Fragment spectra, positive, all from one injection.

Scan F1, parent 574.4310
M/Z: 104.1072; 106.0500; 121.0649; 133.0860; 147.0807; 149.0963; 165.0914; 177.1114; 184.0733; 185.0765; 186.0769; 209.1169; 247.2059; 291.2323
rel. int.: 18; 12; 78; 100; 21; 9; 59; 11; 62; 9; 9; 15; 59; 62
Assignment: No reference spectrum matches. Formula: undetermined. By mass alone: 149.0963 C10H13O+, 133.0860 C6H13O3+, 121.0649 C8H9O+, 106.0500 C3H8NO3+, 104.1072 C5H14NO+. Possible markers: 133.0860 (polyethylene glycol unit), 104.1072 (choline). Eluted at 903 s.

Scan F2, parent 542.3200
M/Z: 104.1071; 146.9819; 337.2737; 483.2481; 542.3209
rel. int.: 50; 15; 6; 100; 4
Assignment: Likely formula C26H50NO7P ([M+Na]+, ion C26H50NNaO7P+). Eluted at 917 s.
Annotated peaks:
104.1071 C5H14NO+
146.9819 C2H5NaO4P+
337.2737 C21H37O3+
483.2481 C23H41NaO7P+ (loss of C3H9N)
542.3209 C26H50NNaO7P+ (precursor)

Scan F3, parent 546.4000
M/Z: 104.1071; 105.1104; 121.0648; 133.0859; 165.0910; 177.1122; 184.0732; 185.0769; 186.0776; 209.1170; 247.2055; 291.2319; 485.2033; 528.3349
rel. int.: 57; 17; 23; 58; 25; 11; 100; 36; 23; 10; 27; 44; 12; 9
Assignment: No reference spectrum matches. Formula: undetermined. By mass alone: 133.0859 C6H13O3+, 121.0648 C8H9O+, 104.1071 C5H14NO+. Possible markers: 133.0859 (polyethylene glycol unit), 104.1071 (choline). Eluted at 922 s.

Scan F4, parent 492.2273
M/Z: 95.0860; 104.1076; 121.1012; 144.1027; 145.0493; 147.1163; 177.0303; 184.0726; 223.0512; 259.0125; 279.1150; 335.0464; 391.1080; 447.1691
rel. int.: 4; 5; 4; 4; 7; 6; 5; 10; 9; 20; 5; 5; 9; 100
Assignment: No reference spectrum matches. Formula: undetermined. Neutral losses: C2H7N to 447.1691. By mass alone: 147.1163 C11H15+. Eluted at 924 s.

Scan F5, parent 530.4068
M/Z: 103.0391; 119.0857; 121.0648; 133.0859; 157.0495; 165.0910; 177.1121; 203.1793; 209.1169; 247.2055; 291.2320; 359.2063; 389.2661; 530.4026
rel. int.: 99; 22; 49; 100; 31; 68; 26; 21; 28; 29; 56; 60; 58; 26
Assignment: Likely formula C29H52O7 ([M+NH4]+, ion C29H56NO7+). Eluted at 930 s.
Annotated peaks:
103.0391 C4H7O3+
119.0857 C9H11+
121.0648 C8H9O+
157.0495 C7H9O4+
165.0910 C10H13O2+
203.1793 C15H23+
209.1169 C12H17O3+
247.2055 C17H27O+
291.2320 C19H31O2+
359.2063 C18H31O7+ (loss of C11H25N)
530.4026 C29H56NO7+ (precursor)
Candidates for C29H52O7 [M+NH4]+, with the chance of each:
CCCCCCCCCc1ccc(OCCOCCOCCOCCOCCOCCOCC)cc1 (7%)
CCCCCCCCCCCc1ccc(OCCOCCOCCOCCOCCOCCO)cc1 (in silico) (3%)
CC(C)OCCOCCOCCOCCOCCOCCOc1ccc(C(C)(C)CC(C)(C)C)cc1 (in silico) (3%)
other (87%)

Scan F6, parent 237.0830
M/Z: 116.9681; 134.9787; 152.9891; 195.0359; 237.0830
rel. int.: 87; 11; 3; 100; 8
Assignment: Likely calcium adduct ion: CaC8H21O3S+. Eluted at 946 s.

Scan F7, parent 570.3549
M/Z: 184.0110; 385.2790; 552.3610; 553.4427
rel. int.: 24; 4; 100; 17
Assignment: Composition C30H53NO7P+; not identified further. A better scan would help confirm this. Much of the strong signal is not assigned to this ion. Eluted at 948 s.

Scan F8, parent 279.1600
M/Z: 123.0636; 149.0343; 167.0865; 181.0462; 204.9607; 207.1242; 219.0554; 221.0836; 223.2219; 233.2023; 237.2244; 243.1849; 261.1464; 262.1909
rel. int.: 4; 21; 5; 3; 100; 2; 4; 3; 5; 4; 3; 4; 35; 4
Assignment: Composition C16H23O4+; not identified further. A better scan would help confirm this. Much of the strong signal is not assigned to this ion. Eluted at 966 s.

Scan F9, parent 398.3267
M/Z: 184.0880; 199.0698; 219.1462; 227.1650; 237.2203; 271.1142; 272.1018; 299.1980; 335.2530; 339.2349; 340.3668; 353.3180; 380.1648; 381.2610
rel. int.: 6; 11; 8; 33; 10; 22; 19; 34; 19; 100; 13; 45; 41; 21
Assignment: Best ion formula, uncertain: C23H44NO4+. A better scan would help confirm this. Much of the strong signal is not assigned to this ion. Eluted at 978 s.

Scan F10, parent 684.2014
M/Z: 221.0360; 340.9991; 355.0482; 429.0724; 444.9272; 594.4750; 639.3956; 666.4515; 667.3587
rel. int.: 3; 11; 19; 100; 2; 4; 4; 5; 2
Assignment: Likely siloxane background ion. A better scan would help confirm this. Eluted at 986 s.

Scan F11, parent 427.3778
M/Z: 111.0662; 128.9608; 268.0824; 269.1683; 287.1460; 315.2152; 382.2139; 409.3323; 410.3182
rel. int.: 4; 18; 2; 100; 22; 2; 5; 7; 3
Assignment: Composition C26H51O4+; not identified further. A better scan would help confirm this. Much of the strong signal is not assigned to this ion. Eluted at 987 s.

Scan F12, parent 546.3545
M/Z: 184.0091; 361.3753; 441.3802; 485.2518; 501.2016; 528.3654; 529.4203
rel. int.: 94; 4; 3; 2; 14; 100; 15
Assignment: Composition C28H53NO7P+; not identified further. A better scan would help confirm this. Much of the strong signal is not assigned to this ion. Eluted at 990 s.

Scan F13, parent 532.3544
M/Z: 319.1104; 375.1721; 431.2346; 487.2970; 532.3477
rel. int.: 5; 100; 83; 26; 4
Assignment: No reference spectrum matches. Ranked ion formulas (unconfirmed): C31H51NO4P+, score 0.35. Neutral losses: C2H7N to 487.2970. Eluted at 990 s.

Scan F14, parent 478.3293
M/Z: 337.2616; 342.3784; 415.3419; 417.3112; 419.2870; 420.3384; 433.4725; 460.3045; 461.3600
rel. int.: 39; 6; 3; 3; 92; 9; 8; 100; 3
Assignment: Best ion formula, uncertain: C24H49NO6P+. This ion alone may not settle the call. Eluted at 1010 s.

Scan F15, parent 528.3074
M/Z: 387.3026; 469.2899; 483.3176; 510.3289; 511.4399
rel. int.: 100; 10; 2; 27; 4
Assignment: Composition C27H47NO7P+; not identified further. A better scan would help confirm this. Eluted at 1020 s.
Annotated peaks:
387.3026 C22H44O3P+ (loss of C5H3NO4)

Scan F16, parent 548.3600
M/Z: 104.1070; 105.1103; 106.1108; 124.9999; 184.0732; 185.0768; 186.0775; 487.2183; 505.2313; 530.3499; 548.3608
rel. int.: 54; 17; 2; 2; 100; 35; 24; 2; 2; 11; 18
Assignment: Best ion formula, uncertain: C28H53NO7P+. The selected precursor is its M+2 isotope peak. Eluted at 1025 s.

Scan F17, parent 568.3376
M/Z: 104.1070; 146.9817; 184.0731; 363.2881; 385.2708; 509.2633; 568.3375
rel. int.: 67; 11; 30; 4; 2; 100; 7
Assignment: Likely formula C28H52NO7P ([M+Na]+, ion C28H52NNaO7P+). Eluted at 1027 s.
Annotated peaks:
104.1070 C5H14NO+
146.9817 C2H5NaO4P+
509.2633 C25H43NaO7P+ (loss of C3H9N)
568.3375 C28H52NNaO7P+ (precursor)

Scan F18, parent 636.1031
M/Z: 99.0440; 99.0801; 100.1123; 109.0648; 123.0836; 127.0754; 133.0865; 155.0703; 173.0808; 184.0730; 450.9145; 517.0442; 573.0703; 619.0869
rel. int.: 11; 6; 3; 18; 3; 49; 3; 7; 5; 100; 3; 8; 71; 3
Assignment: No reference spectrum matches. Ranked ion formulas (unconfirmed): C24H30NO15S2+, score 0.13. By mass alone: 127.0754 C7H11O2+. Eluted at 1031 s.

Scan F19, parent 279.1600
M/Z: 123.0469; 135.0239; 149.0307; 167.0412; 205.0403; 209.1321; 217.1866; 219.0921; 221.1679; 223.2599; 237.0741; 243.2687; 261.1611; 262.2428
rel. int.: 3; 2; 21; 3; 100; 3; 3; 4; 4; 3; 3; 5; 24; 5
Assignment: Composition C16H23O4+; not identified further. A better scan would help confirm this. Much of the strong signal is not assigned to this ion. Eluted at 1041 s.

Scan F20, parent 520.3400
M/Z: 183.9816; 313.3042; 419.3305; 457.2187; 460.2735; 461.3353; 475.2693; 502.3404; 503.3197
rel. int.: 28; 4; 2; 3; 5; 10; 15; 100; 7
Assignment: Composition C26H51NO7P+; not identified further. A better scan would help confirm this. Much of the strong signal is not assigned to this ion. Eluted at 1047 s.

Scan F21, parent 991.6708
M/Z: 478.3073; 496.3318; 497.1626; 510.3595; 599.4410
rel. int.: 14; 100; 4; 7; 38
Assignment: Composition C48H101N2O14P2+; not identified further. A better scan would help confirm this. Eluted at 1055 s.
Annotated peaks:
510.3595 C32H48NO4+
599.4410 C29H64N2O8P+

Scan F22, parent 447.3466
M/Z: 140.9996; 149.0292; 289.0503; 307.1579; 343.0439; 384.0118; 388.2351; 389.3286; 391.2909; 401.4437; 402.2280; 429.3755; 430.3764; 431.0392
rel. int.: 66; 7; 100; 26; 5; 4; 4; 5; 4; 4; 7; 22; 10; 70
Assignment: Best ion formula, uncertain: C28H47O4+. A better scan would help confirm this. Much of the strong signal is not assigned to this ion. Eluted at 1056 s.

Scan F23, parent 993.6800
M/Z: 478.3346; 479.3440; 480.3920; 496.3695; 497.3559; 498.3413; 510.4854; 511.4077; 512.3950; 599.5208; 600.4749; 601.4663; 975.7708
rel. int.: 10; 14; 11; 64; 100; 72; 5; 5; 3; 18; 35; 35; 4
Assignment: Best ion formula, uncertain: C48H101N2O14P2+. The selected precursor is its M+2 isotope peak. Eluted at 1060 s.

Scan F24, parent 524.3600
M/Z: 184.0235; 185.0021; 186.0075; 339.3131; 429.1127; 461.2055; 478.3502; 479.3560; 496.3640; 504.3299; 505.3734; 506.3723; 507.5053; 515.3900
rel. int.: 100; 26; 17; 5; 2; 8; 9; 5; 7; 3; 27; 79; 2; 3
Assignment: Best ion formula, uncertain: C26H53NO7P+. The selected precursor is its M+2 isotope peak. Eluted at 1062 s.

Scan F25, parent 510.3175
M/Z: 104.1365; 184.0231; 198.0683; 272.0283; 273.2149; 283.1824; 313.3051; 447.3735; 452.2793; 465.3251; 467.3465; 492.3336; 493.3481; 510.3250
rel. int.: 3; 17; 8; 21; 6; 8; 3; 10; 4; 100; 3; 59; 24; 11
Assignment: Composition C24H49NO8P+; not identified further. A better scan would help confirm this. Eluted at 1077 s.

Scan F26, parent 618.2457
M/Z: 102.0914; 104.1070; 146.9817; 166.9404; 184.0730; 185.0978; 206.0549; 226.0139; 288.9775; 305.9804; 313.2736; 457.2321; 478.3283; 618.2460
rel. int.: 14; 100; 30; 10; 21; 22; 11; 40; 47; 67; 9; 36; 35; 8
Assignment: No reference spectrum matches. Formula: undetermined. By mass alone: 104.1070 C5H14NO+, 102.0914 C5H12NO+. Possible markers: 104.1070 (choline). Eluted at 1078 s.

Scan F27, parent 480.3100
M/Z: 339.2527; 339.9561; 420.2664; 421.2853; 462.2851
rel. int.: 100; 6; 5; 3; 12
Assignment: Best ion formula, uncertain: C23H47NO7P+. A better scan would help confirm this. Eluted at 1083 s.
Annotated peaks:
339.2527 C20H35O4+ (loss of C3H12NO3P)

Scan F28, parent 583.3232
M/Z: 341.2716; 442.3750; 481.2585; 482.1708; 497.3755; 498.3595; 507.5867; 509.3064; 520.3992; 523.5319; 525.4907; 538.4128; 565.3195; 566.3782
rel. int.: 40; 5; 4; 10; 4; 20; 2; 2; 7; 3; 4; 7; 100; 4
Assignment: Best ion formula, uncertain: C32H48NaO8+. Eluted at 1087 s.

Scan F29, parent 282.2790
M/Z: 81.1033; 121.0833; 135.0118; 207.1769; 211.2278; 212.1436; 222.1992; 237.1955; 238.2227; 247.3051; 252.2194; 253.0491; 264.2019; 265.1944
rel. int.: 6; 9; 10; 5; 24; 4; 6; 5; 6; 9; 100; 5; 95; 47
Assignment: Best ion formula, uncertain: C18H36NO+. Much of the strong signal is not assigned to this ion. Eluted at 1101 s.

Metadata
Organism or sample type: Mus musculus
Instrument: LTQ Orbitrap Velos
Preparation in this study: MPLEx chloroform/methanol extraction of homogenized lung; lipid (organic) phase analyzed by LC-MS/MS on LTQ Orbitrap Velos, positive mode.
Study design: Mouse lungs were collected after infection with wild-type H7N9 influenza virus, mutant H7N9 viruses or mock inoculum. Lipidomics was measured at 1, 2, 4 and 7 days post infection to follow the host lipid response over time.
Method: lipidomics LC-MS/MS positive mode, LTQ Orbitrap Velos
Material: lung
Time: 2 days
Dataset: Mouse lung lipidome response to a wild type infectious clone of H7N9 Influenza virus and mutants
Keywords: omics, lipidomics, H7N9
